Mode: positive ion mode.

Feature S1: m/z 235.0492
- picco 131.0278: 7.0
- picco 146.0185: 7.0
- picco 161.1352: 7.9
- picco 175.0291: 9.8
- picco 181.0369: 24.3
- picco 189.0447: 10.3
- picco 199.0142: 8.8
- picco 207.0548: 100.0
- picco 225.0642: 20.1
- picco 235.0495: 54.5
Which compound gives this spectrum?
Likely metal adduct ion. (p = 0.86). RT = 0.5 min

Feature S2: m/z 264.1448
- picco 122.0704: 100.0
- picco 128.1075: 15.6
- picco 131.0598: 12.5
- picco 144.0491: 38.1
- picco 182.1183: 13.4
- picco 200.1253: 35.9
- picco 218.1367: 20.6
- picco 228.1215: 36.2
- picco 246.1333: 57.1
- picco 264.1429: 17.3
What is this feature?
Best ion formula, uncertain: C11H22NO6+. A better scan would help confirm this. RT = 0.5 min

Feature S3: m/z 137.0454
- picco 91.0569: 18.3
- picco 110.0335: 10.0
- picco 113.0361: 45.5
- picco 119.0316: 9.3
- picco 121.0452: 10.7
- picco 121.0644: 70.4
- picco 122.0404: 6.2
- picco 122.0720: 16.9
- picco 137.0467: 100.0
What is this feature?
Best ion formula, uncertain: C5H5N4O+. A better scan would help confirm this. Much of the strong signal is not assigned to this ion. RT = 0.5 min

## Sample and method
Organism: Homo sapiens
Instrument: maXis impact HD
Material: stool (fecal swab)
Method: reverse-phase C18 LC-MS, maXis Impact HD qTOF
Extract: 90% ethanol-water
Project: American Gut Phase 1 - Metabolomics
MassIVE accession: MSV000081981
